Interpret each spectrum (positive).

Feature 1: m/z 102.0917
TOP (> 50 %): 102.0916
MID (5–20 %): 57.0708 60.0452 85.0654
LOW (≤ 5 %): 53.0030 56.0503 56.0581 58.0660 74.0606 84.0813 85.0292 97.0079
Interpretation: Mass differences fit NH3 to 85.0654, C2H4 to 74.0606, C3H6 to 60.0452, CH3NO to 57.0708. Low-mass fragments fit 85.0654 C5H9O+, 74.0606 C3H8NO+. No confident formula. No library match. RT = 6.1 min

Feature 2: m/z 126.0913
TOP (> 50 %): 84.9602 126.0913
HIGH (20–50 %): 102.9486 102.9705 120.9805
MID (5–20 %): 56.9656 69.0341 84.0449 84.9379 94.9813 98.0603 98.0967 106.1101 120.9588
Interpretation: Tentative composition C7H12NO+. This spectrum alone may not be enough to confirm it. Much of the strong signal is not assigned to this ion. RT = 6.1 min

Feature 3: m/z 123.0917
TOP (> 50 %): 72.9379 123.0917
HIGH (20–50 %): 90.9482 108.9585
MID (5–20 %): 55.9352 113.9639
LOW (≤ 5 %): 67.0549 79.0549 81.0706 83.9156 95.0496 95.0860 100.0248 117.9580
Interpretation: Tentative composition C7H11N2+. This spectrum alone may not be enough to confirm it. Much of the strong signal is not assigned to this ion. RT = 6.3 min

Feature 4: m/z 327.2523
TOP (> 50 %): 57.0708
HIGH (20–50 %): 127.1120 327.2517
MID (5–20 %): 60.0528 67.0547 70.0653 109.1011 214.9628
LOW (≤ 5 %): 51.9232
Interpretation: Tentative composition C19H35O4+. RT = 6.2 min.
Assigned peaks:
- m/z 57.0708 C4H9+
- m/z 67.0547 C5H7+
- m/z 109.1011 C8H13+
- m/z 127.1120 C8H15O+
- m/z 327.2517 C19H35O4+ precursor

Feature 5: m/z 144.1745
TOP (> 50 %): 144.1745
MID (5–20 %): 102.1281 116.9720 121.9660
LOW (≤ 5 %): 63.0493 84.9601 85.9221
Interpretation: [M+H]+ of C9H21N; best candidate, uncertain: Tripropylamine, CCCN(CCC)CCC. RT = 6.2 min

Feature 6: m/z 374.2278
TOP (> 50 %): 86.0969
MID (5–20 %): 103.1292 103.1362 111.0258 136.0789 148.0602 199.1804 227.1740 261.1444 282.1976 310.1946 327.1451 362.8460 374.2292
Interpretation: Tentatively Ile-Ile-Glu, CCC(C)C(N)C(=O)NC(C(=O)NC(CCC(=O)O)C(=O)O)C(C)CC or a related isomer (C17H31N3O6, [M+H]+). This scan alone may not settle the call. Confidence 0.50. RT = 6.2 min.
Chance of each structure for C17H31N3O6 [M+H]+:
- Ile-Ile-Glu, CCC(C)C(N)C(=O)NC(C(=O)NC(CCC(=O)O)C(=O)O)C(C)CC (0.15)
- Leu-Leu-Glu, CC(C)CC(N)C(=O)NC(CC(C)C)C(=O)NC(CCC(=O)O)C(=O)O (0.09)
- Ile-Leu-Glu, CCC(C)C(N)C(=O)NC(CC(C)C)C(=O)NC(CCC(=O)O)C(=O)O (0.06)
- Leu-Ile-Glu, CCC(C)C(NC(=O)C(N)CC(C)C)C(=O)NC(CCC(=O)O)C(=O)O (0.04)
- something else (0.66)
Assigned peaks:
- m/z 86.0969 C5H12N+
- m/z 148.0602 C5H10NO4+
- m/z 199.1804 C11H23N2O+
- m/z 261.1444 C11H21N2O5+
- m/z 374.2292 C17H32N3O6+ precursor

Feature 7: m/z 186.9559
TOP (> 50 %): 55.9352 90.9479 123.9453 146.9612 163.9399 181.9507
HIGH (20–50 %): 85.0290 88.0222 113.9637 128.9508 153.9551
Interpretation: Likely inorganic or metal-containing ion. Confidence 0.80. RT = 6.1 min

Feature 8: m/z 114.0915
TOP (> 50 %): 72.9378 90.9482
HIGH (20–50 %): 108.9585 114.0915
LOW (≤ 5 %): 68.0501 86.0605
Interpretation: Tentative composition C6H12NO+. Much of the strong signal is not assigned to this ion. RT = 6.2 min

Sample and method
Instrument: Q Exactive
This injection: method: iterative inclusion list acquisition; material: sewage sludge
Project: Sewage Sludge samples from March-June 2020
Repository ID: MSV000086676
